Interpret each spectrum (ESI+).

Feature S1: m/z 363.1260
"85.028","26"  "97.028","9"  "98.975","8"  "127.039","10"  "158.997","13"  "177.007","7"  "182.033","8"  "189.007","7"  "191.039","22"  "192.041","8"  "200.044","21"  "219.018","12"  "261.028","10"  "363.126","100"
Likely calcium adduct ion: CaC13H27N2O5S+. Estimated probability 0.63. RT 1.3 min.

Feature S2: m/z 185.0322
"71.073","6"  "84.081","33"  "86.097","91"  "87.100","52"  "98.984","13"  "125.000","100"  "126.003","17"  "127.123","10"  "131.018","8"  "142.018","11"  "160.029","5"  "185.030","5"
Best ion formula, uncertain: C5H10KN2O3+. Another ion of the same compound would help confirm this. RT 1.1 min.

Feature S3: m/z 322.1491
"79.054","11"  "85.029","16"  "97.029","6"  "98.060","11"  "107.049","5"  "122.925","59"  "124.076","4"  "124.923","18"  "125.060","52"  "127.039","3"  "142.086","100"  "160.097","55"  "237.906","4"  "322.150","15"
C13H24NO8+; most likely C13H23NO8 as [M+H]+. No structure assigned. Estimated probability 0.73. RT 1.0 min.
Peak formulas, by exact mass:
322.150 C13H24NO8+ precursor
160.097 C7H14NO3+
142.086 C7H12NO2+
125.060 C7H9O2+
124.076 C7H10NO+
107.049 C7H7O+
98.060 C5H8NO+
97.029 C5H5O2+
85.029 C4H5O2+
79.054 C6H7+

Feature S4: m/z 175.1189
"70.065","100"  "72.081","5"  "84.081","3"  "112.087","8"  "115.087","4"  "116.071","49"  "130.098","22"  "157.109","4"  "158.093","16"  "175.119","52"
[M+H]+ of C6H14N4O2, probably Arginine, NC(N)=NCCCC(N)C(=O)O. Likely class: Carboxylic acids and derivatives. Estimated probability 0.84. RT 1.0 min.
Peak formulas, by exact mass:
175.119 C6H15N4O2+ precursor
158.093 C6H12N3O2+
130.098 C5H12N3O+
116.071 C5H10NO2+ from *CCCC(N)C(=O)O
112.087 C5H10N3+
72.081 C4H10N+
70.065 C4H8N+
Chance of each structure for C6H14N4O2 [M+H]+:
Arginine, NC(N)=NCCCC(N)C(=O)O (0.84)
not listed (0.16)

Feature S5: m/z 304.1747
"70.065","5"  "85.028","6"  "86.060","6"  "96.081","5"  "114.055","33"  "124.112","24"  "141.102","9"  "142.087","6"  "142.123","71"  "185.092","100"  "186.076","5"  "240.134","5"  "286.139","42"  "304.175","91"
Best ion formula, uncertain: C14H26NO6+. This spectrum alone may not be enough to confirm it. RT 1.0 min.

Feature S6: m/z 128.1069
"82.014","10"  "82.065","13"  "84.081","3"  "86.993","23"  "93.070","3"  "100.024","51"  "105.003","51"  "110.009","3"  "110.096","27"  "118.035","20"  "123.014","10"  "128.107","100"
Composition C7H14NO+; not identified further. RT 1.0 min.

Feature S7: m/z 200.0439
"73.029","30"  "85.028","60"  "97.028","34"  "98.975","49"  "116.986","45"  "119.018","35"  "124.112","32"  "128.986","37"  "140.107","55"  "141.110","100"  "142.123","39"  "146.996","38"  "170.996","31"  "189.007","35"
Small ions: 97.028 C5H5O2+. No confident formula. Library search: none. RT 1.3 min.

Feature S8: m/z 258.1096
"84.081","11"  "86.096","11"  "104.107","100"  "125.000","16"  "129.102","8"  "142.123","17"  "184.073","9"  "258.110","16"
Small ions: 129.102 C6H13N2O+, 104.107 C5H14NO+, 86.096 C5H12N+, 84.081 C5H10N+. Often a marker: 104.107 (choline); isomers are possible. Ranked ion formulas (unconfirmed): C8H21NO6P+ (score 0.48, explains 80%); C10H21KNO4+ (score 0.10, explains 92%). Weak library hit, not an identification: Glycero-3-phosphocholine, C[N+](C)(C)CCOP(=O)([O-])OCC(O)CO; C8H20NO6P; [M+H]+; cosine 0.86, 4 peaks. RT 1.3 min.

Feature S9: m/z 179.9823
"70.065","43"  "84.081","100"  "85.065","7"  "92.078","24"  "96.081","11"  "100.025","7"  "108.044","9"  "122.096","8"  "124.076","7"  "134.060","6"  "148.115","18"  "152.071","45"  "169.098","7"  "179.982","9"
No confident formula. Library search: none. RT 1.0 min.

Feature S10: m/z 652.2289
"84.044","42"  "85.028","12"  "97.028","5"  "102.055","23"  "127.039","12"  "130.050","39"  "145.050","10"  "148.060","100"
Small ions: 145.050 C6H9O4+, 130.050 C5H8NO3+, 127.039 C6H7O3+, 102.055 C4H8NO2+, 85.028 C4H5O2+, 84.044 C4H6NO+. Often a marker: 84.044 (glutamate or glutamine fragment); isomers are possible. No confident formula. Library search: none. RT 1.2 min.

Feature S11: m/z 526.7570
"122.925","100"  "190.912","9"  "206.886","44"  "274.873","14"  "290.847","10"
Likely inorganic or metal-containing ion. Estimated probability 0.80. RT 1.0 min.

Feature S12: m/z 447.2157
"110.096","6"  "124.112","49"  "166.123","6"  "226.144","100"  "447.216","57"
Ranked ion formulas (unconfirmed): C20H35N2O7S+ (score 0.70, explains 100%). The first would be C20H34N2O7S as [M+H]+. Under C20H35N2O7S+: fragments: 226.144 C12H20NO3+, 166.123 C10H16NO+, 124.112 C8H14N+, 110.096 C7H12N+. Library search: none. RT 1.2 min.

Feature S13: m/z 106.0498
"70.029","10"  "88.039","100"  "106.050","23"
[M+H]+ of C3H7NO3, probably SERINE, NC(CO)C(=O)O. Likely class: Carboxylic acids and derivatives. Estimated probability 0.75. RT 1.1 min.
Peak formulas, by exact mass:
106.050 C3H8NO3+ precursor
88.039 C3H6NO2+
70.029 C3H4NO+
Chance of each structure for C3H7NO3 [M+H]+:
SERINE, NC(CO)C(=O)O (0.75)
Isoserine, NCC(O)C(=O)O (0.03)
not listed (0.22)

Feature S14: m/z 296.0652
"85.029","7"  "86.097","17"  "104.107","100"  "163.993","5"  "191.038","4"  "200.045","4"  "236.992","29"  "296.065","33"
[M+K]+ of C8H20NO6P, probably Glycero-3-phosphocholine, C[N+](C)(C)CCOP(=O)([O-])OCC(O)CO. Another ion of the same compound would help confirm this. Estimated probability 0.77. RT 1.4 min.
Peak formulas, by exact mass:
296.065 C8H20KNO6P+ precursor
236.992 C5H11KO6P+ from *CCOP(=O)([O-])OCC(O)CO
104.107 C5H14NO+ choline
86.097 C5H12N+
85.029 C4H5O2+

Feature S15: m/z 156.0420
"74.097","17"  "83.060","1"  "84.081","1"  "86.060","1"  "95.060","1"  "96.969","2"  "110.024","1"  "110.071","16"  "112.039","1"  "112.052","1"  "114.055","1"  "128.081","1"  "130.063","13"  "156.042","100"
Composition C5H11KNO2+; not identified further. Another ion of the same compound would help confirm this. RT 1.1 min.

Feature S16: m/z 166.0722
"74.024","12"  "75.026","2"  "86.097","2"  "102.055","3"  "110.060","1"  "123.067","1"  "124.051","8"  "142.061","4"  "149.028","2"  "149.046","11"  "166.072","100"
C6H8N5O+; most likely C6H7N5O as [M+H]+. No structure assigned. RT 1.1 min.

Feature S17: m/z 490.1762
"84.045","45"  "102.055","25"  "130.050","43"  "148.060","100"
Likely magnesium adduct ion: MgC17H30N4O11+. Estimated probability 0.56. RT 1.3 min.

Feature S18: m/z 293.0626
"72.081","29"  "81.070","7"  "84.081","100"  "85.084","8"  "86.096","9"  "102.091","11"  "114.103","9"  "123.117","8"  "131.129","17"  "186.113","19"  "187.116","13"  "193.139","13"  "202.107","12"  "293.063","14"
Small ions: 114.103 C5H12N3+, 102.091 C5H12NO+, 86.096 C5H12N+, 84.081 C5H10N+, 81.070 C6H9+, 72.081 C4H10N+. Often a marker: 84.081 (lysine or pipecolate immonium); isomers are possible. Ranked ion formulas (unconfirmed): C10H17N2O4S2+ (score 0.16, explains 68%). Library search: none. RT 1.2 min.

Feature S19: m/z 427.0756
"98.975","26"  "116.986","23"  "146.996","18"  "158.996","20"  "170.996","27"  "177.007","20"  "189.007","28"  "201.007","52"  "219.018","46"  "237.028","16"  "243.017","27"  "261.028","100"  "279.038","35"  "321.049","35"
Ranked ion formulas (unconfirmed): C16H21NaO10P+ (score 0.27, explains 95%); C11H25O13P2+ (score 0.14, explains 96%). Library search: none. RT 1.3 min.

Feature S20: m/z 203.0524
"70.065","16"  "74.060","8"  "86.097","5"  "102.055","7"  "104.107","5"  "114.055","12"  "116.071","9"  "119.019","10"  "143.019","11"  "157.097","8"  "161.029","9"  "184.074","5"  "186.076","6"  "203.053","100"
No confident formula. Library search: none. RT 1.1 min.

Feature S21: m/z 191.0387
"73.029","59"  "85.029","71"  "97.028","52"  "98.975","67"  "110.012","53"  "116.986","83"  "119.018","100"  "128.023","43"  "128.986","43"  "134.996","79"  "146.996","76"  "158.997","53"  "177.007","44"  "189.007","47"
Small ions: 97.028 C5H5O2+, 85.029 C4H5O2+, 73.029 C3H5O2+. No confident formula. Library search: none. RT 1.4 min.

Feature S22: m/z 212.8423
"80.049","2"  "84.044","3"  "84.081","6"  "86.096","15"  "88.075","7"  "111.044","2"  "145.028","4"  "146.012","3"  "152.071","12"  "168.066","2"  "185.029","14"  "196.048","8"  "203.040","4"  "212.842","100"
No confident formula. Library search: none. RT 1.1 min.

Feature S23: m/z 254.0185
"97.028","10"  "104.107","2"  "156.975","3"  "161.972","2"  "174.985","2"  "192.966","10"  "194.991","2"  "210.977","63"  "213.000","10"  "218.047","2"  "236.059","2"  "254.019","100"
[M+K]+ of C5H14NO6P, probably glycerol-3-phosphoethanolamine, NCCOP(=O)(O)OCC(O)CO. Another ion of the same compound would help confirm this. Estimated probability 0.84. RT 1.1 min.
Peak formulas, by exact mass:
254.019 C5H14KNO6P+ precursor
210.977 C3H9KO6P+
192.966 C3H7KO5P+
97.028 C5H5O2+

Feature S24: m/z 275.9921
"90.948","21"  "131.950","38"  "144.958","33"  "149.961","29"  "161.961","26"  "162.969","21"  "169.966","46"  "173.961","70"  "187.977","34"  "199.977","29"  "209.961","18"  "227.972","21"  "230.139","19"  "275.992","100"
Likely inorganic or metal-containing ion. Estimated probability 0.80. RT 1.3 min.

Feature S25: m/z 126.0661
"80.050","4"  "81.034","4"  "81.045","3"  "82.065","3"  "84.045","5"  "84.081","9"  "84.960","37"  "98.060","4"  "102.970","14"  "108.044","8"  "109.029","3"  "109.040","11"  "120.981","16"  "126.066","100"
C5H8N3O+; most likely C5H7N3O as [M+H]+. No structure assigned. RT 1.1 min.

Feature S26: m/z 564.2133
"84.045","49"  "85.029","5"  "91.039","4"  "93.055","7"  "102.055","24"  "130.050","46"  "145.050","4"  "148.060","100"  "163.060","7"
Small ions: 163.060 C6H11O5+, 130.050 C5H8NO3+, 102.055 C4H8NO2+, 93.055 C3H9O3+, 85.029 C4H5O2+, 84.045 C4H6NO+. Often a marker: 84.045 (glutamate or glutamine fragment); isomers are possible. No confident formula. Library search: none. RT 1.2 min.

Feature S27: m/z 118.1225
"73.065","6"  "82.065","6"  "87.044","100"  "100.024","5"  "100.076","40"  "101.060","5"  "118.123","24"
Composition C6H16NO+; not identified further. Some main peaks are unassigned, so the spectrum may be mixed. RT 1.0 min.

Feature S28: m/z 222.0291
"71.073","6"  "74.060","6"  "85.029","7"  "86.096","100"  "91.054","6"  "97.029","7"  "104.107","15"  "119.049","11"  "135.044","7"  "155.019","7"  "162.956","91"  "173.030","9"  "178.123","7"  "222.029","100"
[M+K]+ of C5H14NO4P, probably Phosphocholine, C[N+](C)(C)CCOP(=O)([O-])O. Estimated probability 0.87. RT 1.1 min.
Peak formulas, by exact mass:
222.029 C5H14KNO4P+ precursor
162.956 C2H5KO4P+
104.107 C5H14NO+ choline
86.096 C5H12N+
74.060 C3H8NO+
Chance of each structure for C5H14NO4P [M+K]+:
Phosphocholine, C[N+](C)(C)CCOP(=O)([O-])O (0.87)
not listed (0.13)

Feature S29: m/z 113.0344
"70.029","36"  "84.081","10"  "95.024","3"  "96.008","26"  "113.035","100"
[M+H]+ of C4H4N2O2, probably Uracil, O=c1cc[nH]c(=O)[nH]1. Estimated probability 0.78. RT 1.3 min.
Peak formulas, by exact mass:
113.035 C4H5N2O2+ precursor
96.008 C4H2NO2+
95.024 C4H3N2O+
70.029 C3H4NO+
Chance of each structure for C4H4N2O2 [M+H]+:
Uracil, O=c1cc[nH]c(=O)[nH]1 (0.78)
not listed (0.22)

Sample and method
Source: Solanum lycopersicum
MS platform: Q Exactive
Preparation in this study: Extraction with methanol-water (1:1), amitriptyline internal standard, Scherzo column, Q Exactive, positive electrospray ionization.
Extract: methanol-water (1:1)
Method: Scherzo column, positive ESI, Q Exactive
Material: Roots
Title: Tomato Endophyte Positive Mode
